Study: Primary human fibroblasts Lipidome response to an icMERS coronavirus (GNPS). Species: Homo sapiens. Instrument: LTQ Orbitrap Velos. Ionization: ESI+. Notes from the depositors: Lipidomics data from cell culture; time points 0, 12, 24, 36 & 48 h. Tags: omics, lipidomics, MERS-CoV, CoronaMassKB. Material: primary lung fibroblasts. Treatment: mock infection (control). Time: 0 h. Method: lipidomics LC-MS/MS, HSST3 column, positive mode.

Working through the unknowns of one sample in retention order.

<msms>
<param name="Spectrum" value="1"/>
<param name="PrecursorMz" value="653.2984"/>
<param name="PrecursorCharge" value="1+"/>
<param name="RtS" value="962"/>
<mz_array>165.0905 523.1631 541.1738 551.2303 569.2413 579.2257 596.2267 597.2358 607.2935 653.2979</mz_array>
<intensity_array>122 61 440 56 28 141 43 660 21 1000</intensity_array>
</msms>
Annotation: Losses from the precursor: C4H8 to 597.2358. Formula candidates: C29H49O16+ (95% of fragment height); C42H41N2O5+ (100% of fragment height). If right, neutral C29H48O16, [M+H]+. If C29H49O16+: assigned ions: 597.2358 C25H41O16+, 579.2257 C25H39O15+, 569.2413 C24H41O15+, 551.2303 C24H39O14+, 541.1738 C21H33O16+, 523.1631 C21H31O15+, 165.0905 C10H13O2+.

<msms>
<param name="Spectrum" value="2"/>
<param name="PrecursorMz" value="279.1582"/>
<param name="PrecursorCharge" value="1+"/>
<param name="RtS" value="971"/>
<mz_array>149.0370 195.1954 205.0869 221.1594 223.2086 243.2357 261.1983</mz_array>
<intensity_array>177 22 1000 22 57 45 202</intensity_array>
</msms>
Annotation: Ion C16H23O4+, likely [M+H]+ of C16H22O4; structure open.

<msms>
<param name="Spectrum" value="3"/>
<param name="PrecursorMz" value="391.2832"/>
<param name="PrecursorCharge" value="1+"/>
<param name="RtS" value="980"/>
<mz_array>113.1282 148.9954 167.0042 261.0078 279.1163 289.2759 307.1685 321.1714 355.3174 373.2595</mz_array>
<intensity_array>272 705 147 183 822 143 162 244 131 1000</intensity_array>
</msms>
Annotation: Ion formula probably C24H39O4+. This scan alone may not settle the call. Much of the strong signal is not assigned to this ion.

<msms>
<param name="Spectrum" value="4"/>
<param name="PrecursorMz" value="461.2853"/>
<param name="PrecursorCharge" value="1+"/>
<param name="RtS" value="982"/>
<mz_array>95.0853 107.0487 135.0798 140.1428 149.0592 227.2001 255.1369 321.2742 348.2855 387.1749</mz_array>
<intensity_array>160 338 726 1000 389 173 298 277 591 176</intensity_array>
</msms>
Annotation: Fragments with one fitting formula: 140.1428 C9H18N+, 95.0853 C7H11+.

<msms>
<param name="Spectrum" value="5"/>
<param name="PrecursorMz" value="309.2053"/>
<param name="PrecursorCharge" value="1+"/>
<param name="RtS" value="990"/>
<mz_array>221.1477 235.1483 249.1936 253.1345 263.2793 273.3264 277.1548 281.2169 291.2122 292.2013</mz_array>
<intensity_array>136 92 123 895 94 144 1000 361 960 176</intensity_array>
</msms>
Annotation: Ion formula probably C18H29O4+. This scan alone may not settle the call. Much of the strong signal is not assigned to this ion.

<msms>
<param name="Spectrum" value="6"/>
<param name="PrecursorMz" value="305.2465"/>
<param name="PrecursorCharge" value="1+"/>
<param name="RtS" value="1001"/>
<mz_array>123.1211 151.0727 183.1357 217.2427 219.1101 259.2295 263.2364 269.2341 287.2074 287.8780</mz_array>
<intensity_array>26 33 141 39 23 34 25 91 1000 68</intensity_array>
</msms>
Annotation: Composition C20H33O2+; not identified further. This scan alone may not settle the call. Much of the strong signal is not assigned to this ion.

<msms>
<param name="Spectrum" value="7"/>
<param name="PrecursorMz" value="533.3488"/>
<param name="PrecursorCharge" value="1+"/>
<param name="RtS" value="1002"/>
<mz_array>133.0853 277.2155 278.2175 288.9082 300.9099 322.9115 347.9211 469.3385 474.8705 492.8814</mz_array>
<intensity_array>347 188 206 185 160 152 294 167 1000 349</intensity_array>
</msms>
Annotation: Not annotated.

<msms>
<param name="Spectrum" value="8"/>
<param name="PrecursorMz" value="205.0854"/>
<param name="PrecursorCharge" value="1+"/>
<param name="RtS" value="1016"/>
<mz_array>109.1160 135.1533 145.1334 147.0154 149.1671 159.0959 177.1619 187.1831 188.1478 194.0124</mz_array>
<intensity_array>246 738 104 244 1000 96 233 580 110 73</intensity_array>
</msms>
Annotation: Composition C12H13O3+; not identified further. This scan alone may not settle the call. Much of the strong signal is not assigned to this ion.

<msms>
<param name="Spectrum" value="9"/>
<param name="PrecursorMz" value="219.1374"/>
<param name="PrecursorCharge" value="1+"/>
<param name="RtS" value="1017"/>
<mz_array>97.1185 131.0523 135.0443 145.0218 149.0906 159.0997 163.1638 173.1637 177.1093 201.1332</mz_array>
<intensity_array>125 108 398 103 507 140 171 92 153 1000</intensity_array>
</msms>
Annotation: Composition C14H19O2+; not identified further. This scan alone may not settle the call. Much of the strong signal is not assigned to this ion.

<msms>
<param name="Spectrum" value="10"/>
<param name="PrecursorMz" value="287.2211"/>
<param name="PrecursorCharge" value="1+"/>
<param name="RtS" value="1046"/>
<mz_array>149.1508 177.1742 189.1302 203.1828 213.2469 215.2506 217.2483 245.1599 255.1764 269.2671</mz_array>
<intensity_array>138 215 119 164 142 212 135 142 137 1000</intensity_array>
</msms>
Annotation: Ion formula probably C16H31O4+. This scan alone may not settle the call. Much of the strong signal is not assigned to this ion.

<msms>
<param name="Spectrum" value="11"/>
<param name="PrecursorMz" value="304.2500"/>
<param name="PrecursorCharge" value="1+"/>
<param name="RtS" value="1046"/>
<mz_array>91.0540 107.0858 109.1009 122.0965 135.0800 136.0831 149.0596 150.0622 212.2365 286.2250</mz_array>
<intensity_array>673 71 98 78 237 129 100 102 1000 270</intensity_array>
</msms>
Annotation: Fragments with one fitting formula: 91.0540 C7H7+. Possible markers: 91.0540 (benzyl or tropylium).

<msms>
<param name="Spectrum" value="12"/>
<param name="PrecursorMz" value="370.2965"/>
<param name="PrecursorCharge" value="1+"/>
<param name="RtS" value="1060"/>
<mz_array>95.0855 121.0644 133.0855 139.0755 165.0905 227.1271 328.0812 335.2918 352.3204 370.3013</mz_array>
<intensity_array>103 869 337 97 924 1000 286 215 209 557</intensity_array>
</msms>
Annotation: Fragments with one fitting formula: 95.0855 C7H11+.

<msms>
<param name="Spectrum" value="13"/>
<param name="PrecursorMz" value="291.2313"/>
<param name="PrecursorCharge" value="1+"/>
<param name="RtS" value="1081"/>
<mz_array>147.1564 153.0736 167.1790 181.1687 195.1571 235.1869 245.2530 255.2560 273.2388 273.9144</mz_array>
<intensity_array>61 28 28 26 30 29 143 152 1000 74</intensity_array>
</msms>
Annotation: Composition C19H31O2+; not identified further. This scan alone may not settle the call. Much of the strong signal is not assigned to this ion.

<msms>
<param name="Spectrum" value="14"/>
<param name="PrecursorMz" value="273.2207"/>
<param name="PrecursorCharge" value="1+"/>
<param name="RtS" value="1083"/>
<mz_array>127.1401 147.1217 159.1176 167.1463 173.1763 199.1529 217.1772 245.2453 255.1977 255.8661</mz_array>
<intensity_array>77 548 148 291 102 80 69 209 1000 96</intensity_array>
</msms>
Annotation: Composition C19H29O+; not identified further. This scan alone may not settle the call. Much of the strong signal is not assigned to this ion.

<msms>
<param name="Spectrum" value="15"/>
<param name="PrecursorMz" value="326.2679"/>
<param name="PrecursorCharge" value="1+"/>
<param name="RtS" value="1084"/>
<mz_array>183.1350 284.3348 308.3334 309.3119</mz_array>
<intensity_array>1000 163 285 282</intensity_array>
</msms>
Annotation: Ion formula probably C19H36NO3+. This scan alone may not settle the call. Much of the strong signal is not assigned to this ion.
